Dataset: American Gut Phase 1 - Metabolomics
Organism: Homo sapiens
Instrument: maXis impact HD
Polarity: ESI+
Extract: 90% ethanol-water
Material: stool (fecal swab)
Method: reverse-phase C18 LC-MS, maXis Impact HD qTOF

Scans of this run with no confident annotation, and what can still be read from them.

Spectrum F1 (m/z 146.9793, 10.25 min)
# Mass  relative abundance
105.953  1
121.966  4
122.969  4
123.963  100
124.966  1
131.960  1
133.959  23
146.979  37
Likely inorganic or metal-containing ion. Confidence 0.80.

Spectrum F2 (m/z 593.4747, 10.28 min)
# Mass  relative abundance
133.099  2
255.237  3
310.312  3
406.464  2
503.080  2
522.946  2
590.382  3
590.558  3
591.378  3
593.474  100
Ion formula probably C36H65O6+. A better scan would help confirm this.

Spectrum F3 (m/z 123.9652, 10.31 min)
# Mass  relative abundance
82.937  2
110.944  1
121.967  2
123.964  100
Likely inorganic or metal-containing ion. Confidence 0.80.

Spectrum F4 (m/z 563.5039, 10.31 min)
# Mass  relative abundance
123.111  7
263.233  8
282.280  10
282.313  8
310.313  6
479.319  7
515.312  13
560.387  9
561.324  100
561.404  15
Composition C36H67O4+; not identified further. A better scan would help confirm this. Some main peaks are unassigned, so the spectrum may be mixed.

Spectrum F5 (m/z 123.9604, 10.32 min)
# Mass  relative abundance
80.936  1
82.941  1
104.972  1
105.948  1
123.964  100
Likely inorganic or metal-containing ion. Confidence 0.65.

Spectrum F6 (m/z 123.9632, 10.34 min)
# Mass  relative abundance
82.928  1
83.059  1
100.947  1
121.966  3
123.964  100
Likely inorganic or metal-containing ion. A better scan would help confirm this. Confidence 0.78.

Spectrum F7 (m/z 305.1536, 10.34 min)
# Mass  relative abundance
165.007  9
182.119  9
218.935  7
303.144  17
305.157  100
Ion formula probably C16H22ClN4+. A better scan would help confirm this.

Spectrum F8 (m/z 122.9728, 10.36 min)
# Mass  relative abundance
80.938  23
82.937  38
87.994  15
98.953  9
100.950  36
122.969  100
Likely inorganic or metal-containing ion. Confidence 0.65.

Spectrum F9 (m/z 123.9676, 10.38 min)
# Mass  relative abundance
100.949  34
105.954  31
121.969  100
Likely inorganic or metal-containing ion. Confidence 0.80.

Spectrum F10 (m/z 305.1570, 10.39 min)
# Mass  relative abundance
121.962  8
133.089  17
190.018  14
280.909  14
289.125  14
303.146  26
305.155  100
Ion formula probably C12H26NaO7+.

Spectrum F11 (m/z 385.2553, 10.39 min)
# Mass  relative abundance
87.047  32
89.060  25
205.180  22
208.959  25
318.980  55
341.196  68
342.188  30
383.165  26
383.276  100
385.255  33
Fragments with one fitting formula: 89.060 C4H9O2+. Possible markers: 89.060 (polyethylene glycol unit).

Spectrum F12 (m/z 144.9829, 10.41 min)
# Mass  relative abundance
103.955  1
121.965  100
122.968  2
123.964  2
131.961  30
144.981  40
Likely inorganic or metal-containing ion. Confidence 0.80.

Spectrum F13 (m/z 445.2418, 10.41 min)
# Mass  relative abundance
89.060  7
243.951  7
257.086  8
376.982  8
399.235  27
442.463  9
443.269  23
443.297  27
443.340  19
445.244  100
Precursor loses CH2O2 to 399.235. Fragments with one fitting formula: 89.060 C4H9O2+. Possible markers: 89.060 (polyethylene glycol unit).

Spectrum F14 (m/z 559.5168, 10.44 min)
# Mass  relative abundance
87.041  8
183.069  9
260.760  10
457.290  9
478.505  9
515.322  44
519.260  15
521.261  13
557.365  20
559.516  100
Ion formula probably C34H68N2NaO2+. Another ion of the same compound would help confirm this.

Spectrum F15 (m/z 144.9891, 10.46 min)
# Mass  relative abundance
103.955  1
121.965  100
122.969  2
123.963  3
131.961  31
Likely inorganic or metal-containing ion. Confidence 0.80.

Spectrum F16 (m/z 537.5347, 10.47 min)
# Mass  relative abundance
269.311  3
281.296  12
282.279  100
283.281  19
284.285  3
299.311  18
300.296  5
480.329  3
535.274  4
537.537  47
Composition C34H69N2O2+; not identified further. A better scan would help confirm this.
